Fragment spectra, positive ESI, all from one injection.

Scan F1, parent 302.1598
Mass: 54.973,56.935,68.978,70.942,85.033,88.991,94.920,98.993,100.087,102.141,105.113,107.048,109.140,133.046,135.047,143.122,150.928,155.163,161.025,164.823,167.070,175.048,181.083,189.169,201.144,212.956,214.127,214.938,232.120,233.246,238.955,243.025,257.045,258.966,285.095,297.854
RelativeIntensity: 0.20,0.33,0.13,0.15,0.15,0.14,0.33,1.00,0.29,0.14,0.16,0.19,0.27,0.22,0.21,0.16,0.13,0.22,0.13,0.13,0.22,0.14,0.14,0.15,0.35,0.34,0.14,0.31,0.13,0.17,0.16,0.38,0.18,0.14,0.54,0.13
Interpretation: Ion formula C14H24NO6+; adduct and structure open. A better scan would help confirm this. Some main peaks are unassigned, so the spectrum may be mixed. RT = 132 s

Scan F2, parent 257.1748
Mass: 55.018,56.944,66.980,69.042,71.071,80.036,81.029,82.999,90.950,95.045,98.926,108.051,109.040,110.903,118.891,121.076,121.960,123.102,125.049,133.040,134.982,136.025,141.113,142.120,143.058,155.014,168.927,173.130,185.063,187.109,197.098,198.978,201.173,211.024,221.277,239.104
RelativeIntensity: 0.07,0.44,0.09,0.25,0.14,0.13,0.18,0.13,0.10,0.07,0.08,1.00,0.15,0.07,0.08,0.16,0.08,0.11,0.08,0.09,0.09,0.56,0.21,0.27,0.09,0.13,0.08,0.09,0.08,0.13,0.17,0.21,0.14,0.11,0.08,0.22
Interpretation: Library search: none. No formula scored well. RT = 133 s

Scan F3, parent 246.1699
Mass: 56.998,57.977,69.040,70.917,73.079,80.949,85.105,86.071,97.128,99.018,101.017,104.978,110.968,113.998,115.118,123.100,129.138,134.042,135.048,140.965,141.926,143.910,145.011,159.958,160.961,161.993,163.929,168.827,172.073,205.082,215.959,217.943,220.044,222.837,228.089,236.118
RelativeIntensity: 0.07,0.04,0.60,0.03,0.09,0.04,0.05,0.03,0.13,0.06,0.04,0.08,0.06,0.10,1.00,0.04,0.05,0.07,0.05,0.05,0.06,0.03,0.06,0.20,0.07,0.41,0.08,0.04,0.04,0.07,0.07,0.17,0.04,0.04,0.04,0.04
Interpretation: Tentative composition C12H24NO4+. Some main peaks are unassigned, so the spectrum may be mixed. RT = 133 s

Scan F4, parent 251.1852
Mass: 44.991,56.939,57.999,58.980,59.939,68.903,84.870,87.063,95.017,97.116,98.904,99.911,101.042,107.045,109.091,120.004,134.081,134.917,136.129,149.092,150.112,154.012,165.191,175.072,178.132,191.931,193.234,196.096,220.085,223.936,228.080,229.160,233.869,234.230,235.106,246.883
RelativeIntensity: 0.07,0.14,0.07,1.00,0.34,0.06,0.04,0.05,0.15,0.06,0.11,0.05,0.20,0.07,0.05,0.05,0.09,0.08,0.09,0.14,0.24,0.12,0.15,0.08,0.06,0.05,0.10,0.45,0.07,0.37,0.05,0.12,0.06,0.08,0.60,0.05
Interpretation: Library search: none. No formula scored well. RT = 133 s

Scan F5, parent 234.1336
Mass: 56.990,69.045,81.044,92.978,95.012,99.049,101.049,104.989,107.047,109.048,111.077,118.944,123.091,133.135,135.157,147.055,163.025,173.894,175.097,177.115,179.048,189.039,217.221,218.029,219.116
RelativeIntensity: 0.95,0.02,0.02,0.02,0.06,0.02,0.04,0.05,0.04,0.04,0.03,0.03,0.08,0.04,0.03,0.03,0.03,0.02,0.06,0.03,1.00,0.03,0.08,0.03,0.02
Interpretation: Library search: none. No formula scored well. RT = 133 s

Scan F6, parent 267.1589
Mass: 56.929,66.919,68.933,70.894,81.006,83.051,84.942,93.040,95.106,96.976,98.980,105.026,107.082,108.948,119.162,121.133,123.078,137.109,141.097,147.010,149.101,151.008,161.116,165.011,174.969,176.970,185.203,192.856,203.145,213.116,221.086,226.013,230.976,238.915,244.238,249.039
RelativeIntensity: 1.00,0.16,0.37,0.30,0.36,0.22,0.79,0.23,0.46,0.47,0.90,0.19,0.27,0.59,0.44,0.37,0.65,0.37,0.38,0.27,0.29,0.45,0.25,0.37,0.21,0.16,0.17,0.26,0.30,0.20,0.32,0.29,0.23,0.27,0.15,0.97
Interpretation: Tentative composition C15H23O4+. A better scan would help confirm this. Some main peaks are unassigned, so the spectrum may be mixed. RT = 133 s

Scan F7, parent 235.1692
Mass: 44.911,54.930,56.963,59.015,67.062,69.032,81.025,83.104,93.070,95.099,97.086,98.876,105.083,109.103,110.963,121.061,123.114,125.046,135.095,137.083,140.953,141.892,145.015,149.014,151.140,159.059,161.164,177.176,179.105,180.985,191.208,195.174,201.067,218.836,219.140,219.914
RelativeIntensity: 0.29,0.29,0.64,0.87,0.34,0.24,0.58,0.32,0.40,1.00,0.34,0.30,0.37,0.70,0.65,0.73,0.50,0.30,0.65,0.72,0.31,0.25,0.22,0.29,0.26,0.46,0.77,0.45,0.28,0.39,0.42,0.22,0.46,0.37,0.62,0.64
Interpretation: Tentative composition C15H23O2+. Some main peaks are unassigned, so the spectrum may be mixed. RT = 133 s

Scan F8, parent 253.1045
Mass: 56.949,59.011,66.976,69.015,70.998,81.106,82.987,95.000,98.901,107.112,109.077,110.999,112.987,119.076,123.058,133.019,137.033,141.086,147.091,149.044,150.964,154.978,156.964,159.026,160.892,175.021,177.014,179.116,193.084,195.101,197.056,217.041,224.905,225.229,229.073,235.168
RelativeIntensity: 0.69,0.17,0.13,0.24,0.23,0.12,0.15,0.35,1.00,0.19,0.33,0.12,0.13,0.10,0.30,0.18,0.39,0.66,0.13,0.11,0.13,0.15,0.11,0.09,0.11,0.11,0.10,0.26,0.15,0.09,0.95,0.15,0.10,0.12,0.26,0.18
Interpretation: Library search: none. No formula scored well. Neutral losses: C2H4O2 to 193.084. RT = 133 s

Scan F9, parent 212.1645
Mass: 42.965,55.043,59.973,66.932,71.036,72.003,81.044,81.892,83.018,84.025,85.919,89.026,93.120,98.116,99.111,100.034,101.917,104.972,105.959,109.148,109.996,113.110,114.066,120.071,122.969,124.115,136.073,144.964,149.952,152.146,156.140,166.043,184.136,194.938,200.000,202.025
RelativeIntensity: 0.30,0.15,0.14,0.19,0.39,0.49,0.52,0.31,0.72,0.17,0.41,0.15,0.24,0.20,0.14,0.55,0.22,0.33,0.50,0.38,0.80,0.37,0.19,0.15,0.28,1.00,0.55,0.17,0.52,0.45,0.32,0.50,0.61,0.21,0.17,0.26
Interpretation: Tentative composition C12H22NO2+. RT = 134 s

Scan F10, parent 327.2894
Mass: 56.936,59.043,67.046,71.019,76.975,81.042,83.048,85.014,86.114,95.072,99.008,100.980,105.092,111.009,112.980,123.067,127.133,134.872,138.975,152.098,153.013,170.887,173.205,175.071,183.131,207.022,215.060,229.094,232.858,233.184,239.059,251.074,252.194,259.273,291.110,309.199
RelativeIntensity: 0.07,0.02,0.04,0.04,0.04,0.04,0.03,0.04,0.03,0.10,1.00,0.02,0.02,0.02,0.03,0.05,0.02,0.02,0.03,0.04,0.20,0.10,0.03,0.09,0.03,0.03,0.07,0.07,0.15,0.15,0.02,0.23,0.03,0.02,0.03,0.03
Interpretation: Tentative composition C20H39O3+. This ion alone may not settle the call. RT = 134 s

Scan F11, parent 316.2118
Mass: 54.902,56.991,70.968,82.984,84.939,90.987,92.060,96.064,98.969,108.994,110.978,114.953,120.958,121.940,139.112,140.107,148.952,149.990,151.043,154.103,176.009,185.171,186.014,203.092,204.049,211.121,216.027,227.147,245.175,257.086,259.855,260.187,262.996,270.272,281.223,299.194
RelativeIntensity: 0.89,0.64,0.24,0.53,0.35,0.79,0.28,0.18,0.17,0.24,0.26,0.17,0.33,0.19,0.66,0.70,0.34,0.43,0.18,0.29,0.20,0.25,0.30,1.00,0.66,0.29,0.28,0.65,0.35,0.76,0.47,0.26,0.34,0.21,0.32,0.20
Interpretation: Tentative composition C16H30NO5+. Some main peaks are unassigned, so the spectrum may be mixed. RT = 134 s

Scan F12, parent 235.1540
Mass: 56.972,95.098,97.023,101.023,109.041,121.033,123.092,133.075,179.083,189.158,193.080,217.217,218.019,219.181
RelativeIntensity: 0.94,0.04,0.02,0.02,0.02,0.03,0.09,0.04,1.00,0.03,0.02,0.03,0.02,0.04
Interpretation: Ion formula C11H23O5+; adduct and structure open. A better scan would help confirm this. RT = 134 s

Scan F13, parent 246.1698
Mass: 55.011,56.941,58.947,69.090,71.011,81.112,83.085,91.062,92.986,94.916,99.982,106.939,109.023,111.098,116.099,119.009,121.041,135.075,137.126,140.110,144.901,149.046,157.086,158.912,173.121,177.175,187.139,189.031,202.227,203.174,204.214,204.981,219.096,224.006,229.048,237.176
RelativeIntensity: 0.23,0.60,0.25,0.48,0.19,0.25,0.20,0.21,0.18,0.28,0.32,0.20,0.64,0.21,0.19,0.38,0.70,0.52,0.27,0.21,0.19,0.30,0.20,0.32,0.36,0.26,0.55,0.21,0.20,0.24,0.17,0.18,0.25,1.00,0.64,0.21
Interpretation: Tentative composition C12H24NO4+. Some main peaks are unassigned, so the spectrum may be mixed. RT = 135 s

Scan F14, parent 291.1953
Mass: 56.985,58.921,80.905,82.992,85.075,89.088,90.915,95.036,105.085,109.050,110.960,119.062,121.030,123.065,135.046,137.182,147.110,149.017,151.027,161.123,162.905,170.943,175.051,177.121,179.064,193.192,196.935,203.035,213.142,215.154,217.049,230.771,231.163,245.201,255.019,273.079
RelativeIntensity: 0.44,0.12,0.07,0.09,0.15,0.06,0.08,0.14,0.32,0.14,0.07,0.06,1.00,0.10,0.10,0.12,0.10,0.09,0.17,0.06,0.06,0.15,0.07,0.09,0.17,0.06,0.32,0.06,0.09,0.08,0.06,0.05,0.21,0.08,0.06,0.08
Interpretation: Tentative composition C18H27O3+. A better scan would help confirm this. Some main peaks are unassigned, so the spectrum may be mixed. RT = 135 s

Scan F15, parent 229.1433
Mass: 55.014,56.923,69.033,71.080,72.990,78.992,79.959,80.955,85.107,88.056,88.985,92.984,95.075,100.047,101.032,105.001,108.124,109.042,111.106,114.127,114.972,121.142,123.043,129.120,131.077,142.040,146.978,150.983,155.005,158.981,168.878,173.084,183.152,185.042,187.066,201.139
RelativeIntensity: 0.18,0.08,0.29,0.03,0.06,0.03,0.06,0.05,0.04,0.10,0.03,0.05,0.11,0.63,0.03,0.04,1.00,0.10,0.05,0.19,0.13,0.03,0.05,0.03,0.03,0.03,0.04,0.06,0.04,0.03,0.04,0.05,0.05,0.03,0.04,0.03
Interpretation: Tentative composition C12H21O4+. This ion alone may not settle the call. Some main peaks are unassigned, so the spectrum may be mixed. RT = 135 s

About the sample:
Species: Homo sapiens
Acquired on: Orbitrap Eclipse
Study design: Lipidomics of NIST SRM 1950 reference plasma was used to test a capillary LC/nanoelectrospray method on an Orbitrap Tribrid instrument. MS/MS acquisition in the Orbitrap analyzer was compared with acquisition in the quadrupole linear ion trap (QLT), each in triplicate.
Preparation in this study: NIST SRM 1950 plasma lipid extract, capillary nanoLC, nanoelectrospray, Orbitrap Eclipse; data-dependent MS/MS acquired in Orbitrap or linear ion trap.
Method: MS/MS in quadrupole linear ion trap
Material: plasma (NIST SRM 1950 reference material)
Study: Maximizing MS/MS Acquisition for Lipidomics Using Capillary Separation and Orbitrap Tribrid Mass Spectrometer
Keywords: lipidomics, nanoLC, tribrid instrument
